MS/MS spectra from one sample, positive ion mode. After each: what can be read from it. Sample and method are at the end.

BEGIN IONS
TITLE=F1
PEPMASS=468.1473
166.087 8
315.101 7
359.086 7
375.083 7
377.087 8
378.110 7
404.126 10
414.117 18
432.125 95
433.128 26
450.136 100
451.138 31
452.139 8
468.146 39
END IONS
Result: Losses from the precursor: H2O to 450.136, 2 H2O to 432.125, 3 H2O to 414.117. Retention time: 4.4 min.

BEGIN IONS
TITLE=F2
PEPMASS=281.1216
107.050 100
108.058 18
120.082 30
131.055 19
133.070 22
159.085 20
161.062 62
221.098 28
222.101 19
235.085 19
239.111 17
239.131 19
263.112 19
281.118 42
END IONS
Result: Losses from the precursor: H2O to 263.112, C2H2O to 239.111. Retention time: 4.5 min.

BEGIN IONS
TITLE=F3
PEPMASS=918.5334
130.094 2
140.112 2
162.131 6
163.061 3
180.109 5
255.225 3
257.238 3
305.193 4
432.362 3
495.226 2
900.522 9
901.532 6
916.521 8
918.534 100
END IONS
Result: Losses from the precursor: H2O to 900.522. Retention time: 4.6 min.

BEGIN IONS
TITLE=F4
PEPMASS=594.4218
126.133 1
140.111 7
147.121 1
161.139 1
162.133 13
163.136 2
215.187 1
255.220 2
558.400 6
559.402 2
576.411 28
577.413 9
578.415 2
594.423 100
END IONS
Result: Losses from the precursor: H2O to 576.411, 2 H2O to 558.400. Retention time: 4.6 min.

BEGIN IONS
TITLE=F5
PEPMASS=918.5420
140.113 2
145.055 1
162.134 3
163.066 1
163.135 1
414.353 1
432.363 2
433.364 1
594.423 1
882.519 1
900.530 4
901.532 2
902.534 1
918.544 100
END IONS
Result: Losses from the precursor: H2O to 900.530, 2 H2O to 882.519. Retention time: 4.6 min.

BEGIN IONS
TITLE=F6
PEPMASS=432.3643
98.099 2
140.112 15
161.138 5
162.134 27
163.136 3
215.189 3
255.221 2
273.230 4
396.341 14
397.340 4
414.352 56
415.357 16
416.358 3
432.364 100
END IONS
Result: Losses from the precursor: H2O to 414.352, 2 H2O to 396.341. Retention time: 4.7 min.

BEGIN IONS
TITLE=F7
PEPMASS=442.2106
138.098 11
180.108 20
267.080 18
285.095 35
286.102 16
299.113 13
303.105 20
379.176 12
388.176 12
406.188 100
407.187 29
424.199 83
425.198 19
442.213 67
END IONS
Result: Losses from the precursor: H2O to 424.199, 2 H2O to 406.188. Retention time: 4.7 min.

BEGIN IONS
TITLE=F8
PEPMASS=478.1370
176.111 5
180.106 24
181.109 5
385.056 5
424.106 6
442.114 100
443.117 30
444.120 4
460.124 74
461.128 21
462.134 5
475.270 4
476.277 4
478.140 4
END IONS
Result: Losses from the precursor: H2O to 460.124, 2 H2O to 442.114. Tentative formulas, best first: C22H23F2N3O5P+ (91% of fragment height). Retention time: 4.8 min.

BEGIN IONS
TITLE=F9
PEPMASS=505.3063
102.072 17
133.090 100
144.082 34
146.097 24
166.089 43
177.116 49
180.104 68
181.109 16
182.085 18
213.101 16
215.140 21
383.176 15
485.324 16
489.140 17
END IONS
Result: Small ions: 146.097 C10H12N+, 144.082 C10H10N+. Retention time: 4.9 min.

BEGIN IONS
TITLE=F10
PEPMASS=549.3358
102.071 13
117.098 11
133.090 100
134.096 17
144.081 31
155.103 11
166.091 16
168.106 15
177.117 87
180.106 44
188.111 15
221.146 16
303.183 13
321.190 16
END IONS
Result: Small ions: 144.081 C10H10N+, 134.096 C9H12N+. Retention time: 5.0 min.

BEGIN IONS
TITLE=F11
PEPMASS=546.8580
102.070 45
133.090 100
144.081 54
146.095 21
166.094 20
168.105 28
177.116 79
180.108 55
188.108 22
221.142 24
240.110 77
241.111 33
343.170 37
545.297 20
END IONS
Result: Small ions: 144.081 C10H10N+. Retention time: 5.1 min.

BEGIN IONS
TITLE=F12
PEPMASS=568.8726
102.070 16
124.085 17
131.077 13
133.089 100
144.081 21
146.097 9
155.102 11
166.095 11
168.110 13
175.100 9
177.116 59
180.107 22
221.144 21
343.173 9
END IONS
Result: Small ions: 146.097 C10H12N+, 144.081 C10H10N+. Retention time: 5.1 min.

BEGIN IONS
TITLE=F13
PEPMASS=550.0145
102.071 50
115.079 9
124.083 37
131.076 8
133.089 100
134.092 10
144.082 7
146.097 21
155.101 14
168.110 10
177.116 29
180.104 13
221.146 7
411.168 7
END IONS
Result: Small ions: 146.097 C10H12N+. Retention time: 5.7 min.

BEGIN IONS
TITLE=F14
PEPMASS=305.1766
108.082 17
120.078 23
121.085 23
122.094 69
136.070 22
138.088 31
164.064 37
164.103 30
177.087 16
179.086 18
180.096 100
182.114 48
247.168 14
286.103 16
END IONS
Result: Small ions: 121.085 C5H13O3+. Retention time: 5.9 min.

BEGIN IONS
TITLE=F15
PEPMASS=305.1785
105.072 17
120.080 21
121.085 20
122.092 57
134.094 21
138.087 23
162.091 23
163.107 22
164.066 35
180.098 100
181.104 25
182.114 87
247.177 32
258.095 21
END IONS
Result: Small ions: 121.085 C5H13O3+. Retention time: 6.0 min.

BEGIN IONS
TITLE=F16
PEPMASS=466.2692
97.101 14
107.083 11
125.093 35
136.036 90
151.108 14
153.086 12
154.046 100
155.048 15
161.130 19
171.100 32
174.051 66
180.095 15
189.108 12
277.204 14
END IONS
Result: Small ions: 97.101 C7H13+. Retention time: 6.0 min.

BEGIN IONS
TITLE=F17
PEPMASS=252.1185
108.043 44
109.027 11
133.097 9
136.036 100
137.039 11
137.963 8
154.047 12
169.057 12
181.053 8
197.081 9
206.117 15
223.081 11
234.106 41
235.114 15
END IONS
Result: Losses from the precursor: H2O to 234.106. Retention time: 6.0 min.

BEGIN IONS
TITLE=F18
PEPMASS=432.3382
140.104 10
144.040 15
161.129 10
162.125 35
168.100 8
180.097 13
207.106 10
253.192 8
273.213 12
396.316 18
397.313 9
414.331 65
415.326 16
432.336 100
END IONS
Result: Losses from the precursor: 2 H2O to 396.316. Retention time: 6.0 min.

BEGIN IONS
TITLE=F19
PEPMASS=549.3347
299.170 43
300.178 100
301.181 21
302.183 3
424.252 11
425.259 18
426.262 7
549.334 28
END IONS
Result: Tentative composition C32H43N4O4+. What was isolated is the M+2 isotope of that ion. Confidence 0.54. Retention time: 6.0 min.

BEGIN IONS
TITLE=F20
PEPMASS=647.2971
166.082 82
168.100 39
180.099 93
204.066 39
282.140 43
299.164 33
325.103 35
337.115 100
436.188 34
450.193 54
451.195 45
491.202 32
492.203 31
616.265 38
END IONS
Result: Not annotated. Retention time: 6.1 min.

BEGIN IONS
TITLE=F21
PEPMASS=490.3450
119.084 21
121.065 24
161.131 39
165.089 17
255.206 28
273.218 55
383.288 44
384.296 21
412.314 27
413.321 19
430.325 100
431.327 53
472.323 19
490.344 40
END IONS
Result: Losses from the precursor: C2H4O2 to 430.325. Retention time: 6.2 min.

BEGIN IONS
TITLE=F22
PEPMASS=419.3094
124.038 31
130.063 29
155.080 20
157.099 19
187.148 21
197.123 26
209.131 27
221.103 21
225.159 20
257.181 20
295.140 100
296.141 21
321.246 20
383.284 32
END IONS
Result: Unknown. Retention time: 6.4 min.

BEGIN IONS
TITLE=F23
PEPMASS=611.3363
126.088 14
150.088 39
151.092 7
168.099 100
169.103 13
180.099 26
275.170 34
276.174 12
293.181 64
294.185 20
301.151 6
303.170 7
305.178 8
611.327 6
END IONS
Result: Tentative composition C33H45N4O7+. What was isolated is the M+2 isotope of that ion. Confidence 0.52. Retention time: 6.5 min.

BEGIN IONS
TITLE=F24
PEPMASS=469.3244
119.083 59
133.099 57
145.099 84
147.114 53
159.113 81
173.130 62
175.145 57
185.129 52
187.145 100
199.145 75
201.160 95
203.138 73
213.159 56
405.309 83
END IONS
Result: Losses from the precursor: CH2O2 + H2O to 405.309. Retention time: 6.5 min.

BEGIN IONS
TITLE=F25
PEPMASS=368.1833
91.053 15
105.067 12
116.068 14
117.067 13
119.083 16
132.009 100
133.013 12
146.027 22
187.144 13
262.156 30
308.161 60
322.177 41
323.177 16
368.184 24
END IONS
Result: Losses from the precursor: CH2O2 to 322.177, C2H4O2 to 308.161. Retention time: 6.6 min.

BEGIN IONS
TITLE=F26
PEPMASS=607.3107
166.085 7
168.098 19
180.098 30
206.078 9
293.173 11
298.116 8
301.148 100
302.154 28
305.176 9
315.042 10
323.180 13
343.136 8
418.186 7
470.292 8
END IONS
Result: Ion C33H43N4O7+, likely [M+H]+ of C33H42N4O7; structure open. Class: Tetrapyrroles and derivatives. This scan alone may not settle the call. Confidence 0.84. Retention time: 6.6 min.
Assigned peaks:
  m/z 166.085 C9H12NO2+
  m/z 168.098 C4H14N3O4+
  m/z 180.098 C5H14N3O4+
  m/z 206.078 C6H12N3O5+
  m/z 301.148 C12H21N4O5+
  m/z 418.186 C22H28NO7+

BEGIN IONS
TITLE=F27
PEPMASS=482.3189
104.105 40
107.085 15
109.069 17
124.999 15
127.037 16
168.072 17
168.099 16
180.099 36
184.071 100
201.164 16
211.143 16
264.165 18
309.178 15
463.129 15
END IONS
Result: No confident match or formula. Retention time: 6.7 min.

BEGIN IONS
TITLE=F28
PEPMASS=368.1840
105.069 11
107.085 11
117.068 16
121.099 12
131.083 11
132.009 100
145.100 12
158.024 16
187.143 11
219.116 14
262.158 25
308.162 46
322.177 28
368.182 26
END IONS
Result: Losses from the precursor: CH2O2 to 322.177, C2H4O2 to 308.162. Retention time: 6.7 min.

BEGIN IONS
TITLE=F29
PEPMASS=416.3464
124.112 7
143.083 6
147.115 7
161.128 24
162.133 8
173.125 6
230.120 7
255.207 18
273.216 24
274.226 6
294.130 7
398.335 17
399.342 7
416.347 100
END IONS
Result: Losses from the precursor: H2O to 398.335. Small ions: 124.112 C8H14N+. Tentative formulas, best first: C22H46N3O4+ (65% of fragment height). Retention time: 6.7 min.

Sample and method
The study covers: Homo sapiens, Rattus norvegicus
Mass spectrometer: maXis
Preparation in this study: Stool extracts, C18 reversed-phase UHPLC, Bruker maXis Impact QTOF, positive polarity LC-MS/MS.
Material: stool
Method: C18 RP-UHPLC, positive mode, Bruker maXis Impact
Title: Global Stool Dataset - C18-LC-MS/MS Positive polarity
